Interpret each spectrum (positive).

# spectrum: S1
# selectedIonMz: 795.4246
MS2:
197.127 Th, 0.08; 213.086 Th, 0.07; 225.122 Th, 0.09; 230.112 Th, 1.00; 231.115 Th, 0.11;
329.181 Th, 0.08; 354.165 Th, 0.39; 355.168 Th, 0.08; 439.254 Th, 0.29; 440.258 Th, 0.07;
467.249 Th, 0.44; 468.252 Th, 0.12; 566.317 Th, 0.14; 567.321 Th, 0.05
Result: Ion C36H59N8O12+, likely [M+H]+ of C36H58N8O12; structure open. Retention time: 346 s.
Annotated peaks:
  197.127 C10H17N2O2+
  213.086 C9H13N2O4+
  225.122 C11H17N2O3+
  230.112 C9H16N3O4+
Candidates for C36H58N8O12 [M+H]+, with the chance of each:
  8% CCC(C)C(NC(=O)C(CCC(=O)O)NC(=O)C(CC(C)C)NC(=O)C1CCC(=O)N1)C(=O)NC(C(=O)N1CCCC1C(=O)NC(CC(N)=O)C(=O)O)C(C)C (in silico)
  3% CCC(C)C(NC(=O)C1CCC(=O)N1)C(=O)NC(CCC(=O)O)C(=O)NC(C(=O)NC(C(=O)N1CCCC1C(=O)NC(CC(N)=O)C(=O)O)C(C)C)C(C)CC (in silico)
  89% none of these

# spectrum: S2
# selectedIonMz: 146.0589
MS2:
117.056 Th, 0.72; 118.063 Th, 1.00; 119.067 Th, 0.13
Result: Best ion formula, uncertain: C9H8NO+. This scan alone may not settle the call. Retention time: 341 s.

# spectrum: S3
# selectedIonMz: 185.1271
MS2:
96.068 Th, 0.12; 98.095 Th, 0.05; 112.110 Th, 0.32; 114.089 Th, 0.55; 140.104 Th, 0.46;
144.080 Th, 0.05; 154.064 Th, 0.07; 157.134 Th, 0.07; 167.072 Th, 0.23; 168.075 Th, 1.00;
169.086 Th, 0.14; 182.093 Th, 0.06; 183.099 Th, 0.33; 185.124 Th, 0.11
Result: The ion is C9H17N2O2+. This scan alone may not settle the call. Much of the strong signal is not assigned to this ion. Retention time: 276 s.

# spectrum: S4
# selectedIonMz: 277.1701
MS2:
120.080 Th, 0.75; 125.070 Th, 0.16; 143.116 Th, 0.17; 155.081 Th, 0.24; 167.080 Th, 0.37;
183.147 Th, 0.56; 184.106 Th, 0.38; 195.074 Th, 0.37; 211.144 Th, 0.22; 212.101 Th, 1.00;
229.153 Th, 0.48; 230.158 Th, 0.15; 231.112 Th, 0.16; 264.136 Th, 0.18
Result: Low-mass fragments fit 120.080 C8H10N+. No confident formula. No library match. Retention time: 261 s.

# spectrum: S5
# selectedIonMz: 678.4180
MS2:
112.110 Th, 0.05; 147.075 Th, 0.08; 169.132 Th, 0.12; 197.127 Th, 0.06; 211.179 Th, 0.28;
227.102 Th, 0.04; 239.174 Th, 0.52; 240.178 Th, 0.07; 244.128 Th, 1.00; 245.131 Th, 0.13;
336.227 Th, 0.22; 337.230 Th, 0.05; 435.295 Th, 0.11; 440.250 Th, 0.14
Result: Best ion formula, uncertain: C33H56N7O8+. Retention time: 300 s.
Annotated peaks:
  147.075 C5H11N2O3+
  169.132 C9H17N2O+
  197.127 C10H17N2O2+
  211.179 C12H23N2O+
  239.174 C13H23N2O2+
  336.227 C18H30N3O3+
  440.250 C20H34N5O6+

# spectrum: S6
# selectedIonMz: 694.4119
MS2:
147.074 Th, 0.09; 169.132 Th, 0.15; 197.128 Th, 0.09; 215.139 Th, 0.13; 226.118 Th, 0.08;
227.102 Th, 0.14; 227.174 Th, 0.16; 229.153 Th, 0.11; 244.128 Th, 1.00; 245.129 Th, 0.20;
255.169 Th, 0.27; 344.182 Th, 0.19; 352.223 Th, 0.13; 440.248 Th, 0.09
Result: Ion C33H56N7O9+, likely [M+H]+ of C33H55N7O9; structure open. Retention time: 312 s.
Annotated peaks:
  169.132 C9H17N2O+
  197.128 C10H17N2O2+
  215.139 C10H19N2O3+
  226.118 C10H16N3O3+
  227.174 C12H23N2O2+
  229.153 C11H21N2O3+
  244.128 C10H18N3O4+
  255.169 C13H23N2O3+
  440.248 C20H34N5O6+

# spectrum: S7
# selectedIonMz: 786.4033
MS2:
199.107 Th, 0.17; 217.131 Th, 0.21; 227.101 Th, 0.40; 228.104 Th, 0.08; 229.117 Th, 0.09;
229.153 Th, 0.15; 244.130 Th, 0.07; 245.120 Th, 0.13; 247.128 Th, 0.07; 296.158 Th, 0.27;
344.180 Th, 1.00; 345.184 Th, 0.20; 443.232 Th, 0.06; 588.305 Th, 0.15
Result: Ion C38H56N7O11+, likely [M+H]+ of C38H55N7O11; structure open. Retention time: 359 s.
Annotated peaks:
  199.107 C9H15N2O3+
  227.101 C10H15N2O4+
  229.117 C10H17N2O4+
  229.153 C11H21N2O3+
  588.305 C34H42N3O6+

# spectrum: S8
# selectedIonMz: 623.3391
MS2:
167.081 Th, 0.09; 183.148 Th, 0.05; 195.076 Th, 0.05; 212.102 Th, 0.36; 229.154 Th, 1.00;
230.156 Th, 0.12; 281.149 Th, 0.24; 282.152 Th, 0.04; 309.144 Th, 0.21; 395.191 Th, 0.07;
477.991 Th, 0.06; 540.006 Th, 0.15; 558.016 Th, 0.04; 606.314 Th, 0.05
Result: Best ion formula, uncertain: C29H47N6O9+. Retention time: 354 s.
Annotated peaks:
  167.081 C8H11N2O2+
  183.148 C10H19N2O+
  195.076 C9H11N2O3+
  212.102 C9H14N3O3+
  229.154 C11H21N2O3+
  395.191 C18H27N4O6+
  606.314 C29H44N5O9+ loss of NH3

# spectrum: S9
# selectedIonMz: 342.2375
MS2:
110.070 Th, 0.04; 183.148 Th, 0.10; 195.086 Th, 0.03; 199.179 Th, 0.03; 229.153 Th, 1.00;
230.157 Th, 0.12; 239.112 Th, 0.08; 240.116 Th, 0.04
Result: [M+H]+ of C17H31N3O4; probably diprotin A, CCC(C)C(N)C(=O)N1CCCC1C(=O)NC(C(=O)O)C(C)CC or a near isomer. Class: Carboxylic acids and derivatives. Retention time: 258 s.
Annotated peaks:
  183.148 C10H19N2O+
  229.153 C11H21N2O3+
Candidates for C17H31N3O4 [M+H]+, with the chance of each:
  14% diprotin A, CCC(C)C(N)C(=O)N1CCCC1C(=O)NC(C(=O)O)C(C)CC
  3% Leu-Pro-Ile, CCC(C)C(NC(=O)C1CCCN1C(=O)C(N)CC(C)C)C(=O)O
  83% none of these

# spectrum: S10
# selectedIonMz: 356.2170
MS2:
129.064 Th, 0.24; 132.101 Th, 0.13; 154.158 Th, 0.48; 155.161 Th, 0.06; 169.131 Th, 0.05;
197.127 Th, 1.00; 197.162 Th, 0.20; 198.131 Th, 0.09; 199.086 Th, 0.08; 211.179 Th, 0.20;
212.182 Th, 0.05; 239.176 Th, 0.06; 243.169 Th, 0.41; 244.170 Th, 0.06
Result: Best ion formula, uncertain: C17H30N3O5+. Retention time: 333 s.
Annotated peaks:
  132.101 C6H14NO2+
  154.158 C10H20N+
  197.127 C10H17N2O2+
  211.179 C12H23N2O+
  239.176 C13H23N2O2+
  243.169 C12H23N2O3+

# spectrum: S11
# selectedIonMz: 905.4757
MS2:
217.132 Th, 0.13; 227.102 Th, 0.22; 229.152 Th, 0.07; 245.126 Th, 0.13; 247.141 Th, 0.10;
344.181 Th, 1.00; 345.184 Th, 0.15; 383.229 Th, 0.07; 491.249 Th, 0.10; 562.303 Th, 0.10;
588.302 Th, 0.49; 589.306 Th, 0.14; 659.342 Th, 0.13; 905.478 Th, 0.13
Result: Tentatively CC(NC(=O)C(NC(=O)C(N)Cc1ccccc1)C(C)C)C(=O)N1CCCC1C(=O)NC(Cc1ccccc1)C(=O)N1CCCC1C(=O)NC(CCC(=O)O)C(=O)NC(C(=O)O)C(C)C or a related isomer (C46H64N8O11, [M+H]+). Class: Carboxylic acids and derivatives. Retention time: 304 s.
Annotated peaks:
  217.132 C13H17N2O+
  245.126 C10H13N8+
  247.141 C10H15N8+
  905.478 C46H65N8O11+ precursor
Candidates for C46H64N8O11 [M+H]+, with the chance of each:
  64% CC(NC(=O)C(NC(=O)C(N)Cc1ccccc1)C(C)C)C(=O)N1CCCC1C(=O)NC(Cc1ccccc1)C(=O)N1CCCC1C(=O)NC(CCC(=O)O)C(=O)NC(C(=O)O)C(C)C
  36% none of these

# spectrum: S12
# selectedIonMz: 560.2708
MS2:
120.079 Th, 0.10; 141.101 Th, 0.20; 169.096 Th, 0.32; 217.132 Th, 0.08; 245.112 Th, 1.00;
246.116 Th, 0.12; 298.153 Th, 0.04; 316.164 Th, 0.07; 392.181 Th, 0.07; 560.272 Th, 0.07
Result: [M+H]+ of C27H37N5O8; probably CC(N)C(=O)N1CCCC1C(=O)NC(Cc1ccccc1)C(=O)N1CCCC1C(=O)NC(CCC(=O)O)C(=O)O or a near isomer. Class: Polypeptides. Retention time: 253 s.
Annotated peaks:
  120.079 C8H10N+
  169.096 C8H13N2O2+
  217.132 C13H17N2O+
  245.112 C10H17N2O5+
  298.153 C17H20N3O2+
  316.164 C17H22N3O3+
  392.181 C19H26N3O6+
  560.272 C27H38N5O8+ precursor
Candidates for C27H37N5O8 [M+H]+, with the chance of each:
  78% CC(N)C(=O)N1CCCC1C(=O)NC(Cc1ccccc1)C(=O)N1CCCC1C(=O)NC(CCC(=O)O)C(=O)O
  22% none of these

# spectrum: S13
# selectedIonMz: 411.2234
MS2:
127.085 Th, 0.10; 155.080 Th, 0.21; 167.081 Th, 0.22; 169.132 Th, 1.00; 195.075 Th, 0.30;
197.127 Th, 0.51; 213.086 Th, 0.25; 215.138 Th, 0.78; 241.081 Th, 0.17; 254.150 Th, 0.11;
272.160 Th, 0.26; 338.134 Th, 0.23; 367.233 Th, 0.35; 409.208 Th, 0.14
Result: Precursor loses CO2 to 367.233. No confident formula. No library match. Retention time: 328 s.

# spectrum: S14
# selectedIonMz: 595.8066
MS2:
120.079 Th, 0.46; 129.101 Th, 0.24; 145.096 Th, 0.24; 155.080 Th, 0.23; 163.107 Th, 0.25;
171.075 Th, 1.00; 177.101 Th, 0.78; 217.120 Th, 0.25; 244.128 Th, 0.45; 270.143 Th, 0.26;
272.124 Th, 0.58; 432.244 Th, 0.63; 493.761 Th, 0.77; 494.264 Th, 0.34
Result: Low-mass fragments fit 171.075 C7H11N2O3+, 163.107 C6H15N2O3+, 145.096 C6H13N2O2+. No confident formula. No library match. Retention time: 246 s.

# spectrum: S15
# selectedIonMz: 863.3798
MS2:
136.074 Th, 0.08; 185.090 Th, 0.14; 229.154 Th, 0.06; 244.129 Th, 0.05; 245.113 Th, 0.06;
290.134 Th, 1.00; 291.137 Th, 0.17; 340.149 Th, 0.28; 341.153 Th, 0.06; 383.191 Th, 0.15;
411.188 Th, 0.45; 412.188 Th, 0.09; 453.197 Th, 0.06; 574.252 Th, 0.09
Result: Best ion formula, uncertain: C38H55N8O15+. Retention time: 348 s.
Annotated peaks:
  229.154 C11H21N2O3+

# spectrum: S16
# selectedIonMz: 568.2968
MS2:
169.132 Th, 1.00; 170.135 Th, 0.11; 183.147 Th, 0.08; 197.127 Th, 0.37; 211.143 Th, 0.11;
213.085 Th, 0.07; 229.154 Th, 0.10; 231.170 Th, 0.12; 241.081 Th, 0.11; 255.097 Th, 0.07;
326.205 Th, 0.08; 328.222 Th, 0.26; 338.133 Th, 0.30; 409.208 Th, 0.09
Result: Ion C26H42N5O9+, likely [M+H]+ of C26H41N5O9; structure open. Class: Polypeptides. Retention time: 317 s.
Annotated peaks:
  169.132 C9H17N2O+
  197.127 C10H17N2O2+
  211.143 C11H19N2O2+
  229.154 C11H21N2O3+
  231.170 C11H23N2O3+
  241.081 C10H13N2O5+
  255.097 C11H15N2O5+
  326.205 C16H28N3O4+
  328.222 C16H30N3O4+
  338.133 C15H20N3O6+
  409.208 C19H29N4O6+

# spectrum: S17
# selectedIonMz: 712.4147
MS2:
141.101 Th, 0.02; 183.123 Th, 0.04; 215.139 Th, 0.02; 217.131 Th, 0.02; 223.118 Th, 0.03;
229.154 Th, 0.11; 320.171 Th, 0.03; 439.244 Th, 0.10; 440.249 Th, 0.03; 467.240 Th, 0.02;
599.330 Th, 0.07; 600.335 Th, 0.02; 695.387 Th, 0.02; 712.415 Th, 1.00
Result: Best ion formula, uncertain: C35H54N9O7+. Retention time: 279 s.
Annotated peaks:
  141.101 C7H13N2O+
  183.123 C8H15N4O+
  215.139 C10H19N2O3+
  229.154 C11H21N2O3+
  695.387 C35H51N8O7+ loss of NH3
  712.415 C35H54N9O7+ precursor

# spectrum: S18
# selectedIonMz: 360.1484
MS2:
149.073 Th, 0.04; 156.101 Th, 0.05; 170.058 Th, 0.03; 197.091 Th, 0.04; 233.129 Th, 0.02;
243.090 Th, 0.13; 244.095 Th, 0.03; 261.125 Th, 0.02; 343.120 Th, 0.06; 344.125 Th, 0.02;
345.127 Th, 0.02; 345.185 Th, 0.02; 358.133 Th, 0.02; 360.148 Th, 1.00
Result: The ion is C25H18N3+. This scan alone may not settle the call. Retention time: 351 s.

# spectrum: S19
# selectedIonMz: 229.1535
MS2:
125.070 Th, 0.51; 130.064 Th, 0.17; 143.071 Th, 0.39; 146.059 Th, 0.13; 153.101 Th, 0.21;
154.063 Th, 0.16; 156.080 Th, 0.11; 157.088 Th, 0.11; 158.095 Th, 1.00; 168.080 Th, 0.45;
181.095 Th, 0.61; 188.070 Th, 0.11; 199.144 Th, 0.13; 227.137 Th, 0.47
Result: Precursor loses CH2O to 199.144. No confident formula. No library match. Retention time: 267 s.

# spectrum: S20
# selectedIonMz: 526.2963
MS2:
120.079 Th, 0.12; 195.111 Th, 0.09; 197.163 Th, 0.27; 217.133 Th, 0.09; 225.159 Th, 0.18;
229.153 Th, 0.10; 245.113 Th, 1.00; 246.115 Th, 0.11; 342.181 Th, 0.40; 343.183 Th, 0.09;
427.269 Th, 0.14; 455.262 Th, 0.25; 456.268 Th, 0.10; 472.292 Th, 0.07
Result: Best ion formula, uncertain: C23H40N7O7+. The call may need more than this one scan. Retention time: 340 s.
Annotated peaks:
  195.111 C10H15N2O2+
  197.163 C11H21N2O+
  217.133 C13H17N2O+
  225.159 C12H21N2O2+
Candidates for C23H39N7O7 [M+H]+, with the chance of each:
  12% NCCCCC(NC(=O)CNC(=O)C1CCCN1)C(=O)N1CCCC1C(=O)NC(CCC(N)=O)C(=O)O (in silico)
  88% none of these

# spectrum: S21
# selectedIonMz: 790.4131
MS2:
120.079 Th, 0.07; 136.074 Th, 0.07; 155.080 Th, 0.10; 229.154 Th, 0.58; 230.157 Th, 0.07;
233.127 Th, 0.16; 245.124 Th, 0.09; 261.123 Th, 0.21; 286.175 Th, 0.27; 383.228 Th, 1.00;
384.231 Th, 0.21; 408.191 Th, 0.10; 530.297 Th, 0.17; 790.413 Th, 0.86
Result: [M+H]+ of C41H55N7O9; probably CCC(C)C(NC(=O)C1CCCN1C(=O)CNC(=O)C1CCCN1C(=O)C(Cc1ccccc1)NC(=O)C1CCCN1C(=O)C(N)Cc1ccc(O)cc1)C(=O)O or a near isomer. Retention time: 296 s.
Annotated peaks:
  136.074 C8H10NO+
  155.080 C7H11N2O2+
  229.154 C11H21N2O3+
  233.127 C13H17N2O2+
  245.124 C9H17N4O4+
  261.123 C14H17N2O3+
  790.413 C41H56N7O9+ precursor
Candidates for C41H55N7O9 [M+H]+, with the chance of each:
  72% CCC(C)C(NC(=O)C1CCCN1C(=O)CNC(=O)C1CCCN1C(=O)C(Cc1ccccc1)NC(=O)C1CCCN1C(=O)C(N)Cc1ccc(O)cc1)C(=O)O
  28% none of these

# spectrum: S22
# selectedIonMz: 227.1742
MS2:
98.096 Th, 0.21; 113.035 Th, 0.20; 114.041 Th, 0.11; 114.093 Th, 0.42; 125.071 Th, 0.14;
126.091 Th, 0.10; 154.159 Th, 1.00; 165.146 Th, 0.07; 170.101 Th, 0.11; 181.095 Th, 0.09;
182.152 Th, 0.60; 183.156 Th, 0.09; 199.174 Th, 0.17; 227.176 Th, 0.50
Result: Best ion formula, uncertain: C12H23N2O2+. The call may need more than this one scan. Retention time: 343 s.
Annotated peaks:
  98.096 C6H12N+
  125.071 C6H9N2O+
  126.091 C7H12NO+
  154.159 C10H20N+ loss of C2H3NO2
  182.152 C11H20NO+ loss of CH3NO
  227.176 C12H23N2O2+ precursor
Candidates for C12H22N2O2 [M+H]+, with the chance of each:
  35% Cyclo(L-leucyl-leucyl), CC(C)CC1NC(=O)C(CC(C)C)NC1=O
  4% Cyclo-(Leu-Ile), CCC(C)C1N=C(O)C(CC(C)C)N=C1O
  3% cyclo(L-isoleucyl-isoleucyl), CCC(C)C1NC(=O)C(C(C)CC)NC1=O
  58% none of these

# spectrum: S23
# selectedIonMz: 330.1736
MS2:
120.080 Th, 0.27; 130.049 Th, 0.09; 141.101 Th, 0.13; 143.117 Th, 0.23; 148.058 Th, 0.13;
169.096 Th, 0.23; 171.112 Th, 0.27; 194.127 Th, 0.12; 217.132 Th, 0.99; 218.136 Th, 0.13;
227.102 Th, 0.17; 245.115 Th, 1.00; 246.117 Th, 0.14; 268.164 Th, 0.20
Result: Low-mass fragments fit 130.049 C5H8NO3+, 120.080 C8H10N+. No confident formula. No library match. Retention time: 265 s.

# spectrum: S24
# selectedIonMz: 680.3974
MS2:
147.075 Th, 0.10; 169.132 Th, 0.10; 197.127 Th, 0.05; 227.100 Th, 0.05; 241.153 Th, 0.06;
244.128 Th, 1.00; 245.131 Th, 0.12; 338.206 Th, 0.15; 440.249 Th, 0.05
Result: Ion C32H54N7O9+, likely [M+H]+ of C32H53N7O9; structure open. Retention time: 342 s.
Annotated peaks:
  147.075 C5H11N2O3+
  169.132 C9H17N2O+
  440.249 C20H34N5O6+

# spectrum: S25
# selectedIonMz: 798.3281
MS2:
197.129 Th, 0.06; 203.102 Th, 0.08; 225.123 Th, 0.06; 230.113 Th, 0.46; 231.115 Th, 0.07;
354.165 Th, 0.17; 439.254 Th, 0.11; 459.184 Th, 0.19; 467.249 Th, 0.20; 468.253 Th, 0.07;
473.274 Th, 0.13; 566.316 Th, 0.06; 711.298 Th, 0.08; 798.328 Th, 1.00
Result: Ion C35H49N7NaO13+, likely [M+Na]+ of C35H49N7O13; structure open. Another ion of the same compound would help confirm this. Retention time: 344 s.
Annotated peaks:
  225.123 C11H17N2O3+
  798.328 C35H49N7NaO13+ precursor

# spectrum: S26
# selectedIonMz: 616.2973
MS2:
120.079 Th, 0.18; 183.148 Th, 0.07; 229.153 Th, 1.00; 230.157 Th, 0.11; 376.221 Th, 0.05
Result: Ion C30H42N5O9+, likely [M+H]+ of C30H41N5O9; structure open. Retention time: 352 s.
Annotated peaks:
  183.148 C10H19N2O+
  229.153 C11H21N2O3+
  376.221 C20H30N3O4+
Candidates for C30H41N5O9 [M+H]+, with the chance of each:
  7% CCC(C)C(NC(=O)C1CCCN1C(=O)C(Cc1ccccc1)NC(=O)C(CCC(=O)O)NC(=O)C1CCC(=O)N1)C(=O)O (in silico)
  4% CC(C)CC(NC(=O)C1CCCN1C(=O)C(Cc1ccccc1)NC(=O)C(CCC(=O)O)NC(=O)C1CCC(=O)N1)C(=O)O (in silico)
  89% none of these

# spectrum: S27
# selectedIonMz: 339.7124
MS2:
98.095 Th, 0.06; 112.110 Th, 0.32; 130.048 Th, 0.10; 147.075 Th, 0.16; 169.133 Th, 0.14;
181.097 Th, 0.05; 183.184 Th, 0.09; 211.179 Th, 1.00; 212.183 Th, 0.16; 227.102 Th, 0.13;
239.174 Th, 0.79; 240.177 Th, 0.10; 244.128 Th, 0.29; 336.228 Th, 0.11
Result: Low-mass fragments fit 98.095 C6H12N+. No confident formula. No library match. Retention time: 301 s.

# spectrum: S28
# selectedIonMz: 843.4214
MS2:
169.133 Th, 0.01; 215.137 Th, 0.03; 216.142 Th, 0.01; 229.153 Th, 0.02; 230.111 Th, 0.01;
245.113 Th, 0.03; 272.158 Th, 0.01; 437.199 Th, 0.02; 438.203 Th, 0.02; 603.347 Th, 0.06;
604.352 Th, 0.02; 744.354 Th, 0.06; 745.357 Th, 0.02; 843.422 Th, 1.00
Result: Ion C38H60N8NaO12+, likely [M+Na]+ of C38H60N8O12; structure open. Another ion of the same compound would help confirm this. Retention time: 330 s.
Annotated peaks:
  169.133 C9H17N2O+
  843.422 C38H60N8NaO12+ precursor

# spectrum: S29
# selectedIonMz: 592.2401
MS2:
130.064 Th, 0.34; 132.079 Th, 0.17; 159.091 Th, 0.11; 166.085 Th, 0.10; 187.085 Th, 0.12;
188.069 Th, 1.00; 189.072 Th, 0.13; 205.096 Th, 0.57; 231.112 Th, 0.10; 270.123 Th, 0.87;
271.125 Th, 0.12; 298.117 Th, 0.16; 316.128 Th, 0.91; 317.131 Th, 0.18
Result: Best ion formula, uncertain: C30H34N5O8+. Retention time: 338 s.
Annotated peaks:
  130.064 C9H8N+
  159.091 C10H11N2+
  166.085 C9H12NO2+
  187.085 C9H9N5+•
  188.069 C11H10NO2+
  205.096 C11H13N2O2+
  231.112 C13H15N2O2+
  270.123 C15H16N3O2+
  298.117 C16H16N3O3+
  316.128 C16H18N3O4+
Candidates, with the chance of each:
  6% O=C(O)CCC(NC(=O)C(Cc1c[nH]c2ccccc12)NC(=O)C1CCC(=O)N1)C(=O)NC(Cc1ccccc1)C(=O)O as [M+H]+ (in silico)
  4% NC(CCC(=O)O)C(=O)NC(Cc1c[nH]c2ccccc12)C(=O)NC(CCC(=O)O)C(=O)NC(Cc1ccccc1)C(=O)O as [M+H-H2O]+ (in silico)
  90% none of these

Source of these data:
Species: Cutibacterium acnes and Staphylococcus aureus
Acquired on: maXis
Setting: anaerobic culture
Method: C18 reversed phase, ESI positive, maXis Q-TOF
Strain: KPA171202 and JE2
Medium: BHI liquid medium
Material: culture supernatant XAD16 extract
Treatment: coculture
Title: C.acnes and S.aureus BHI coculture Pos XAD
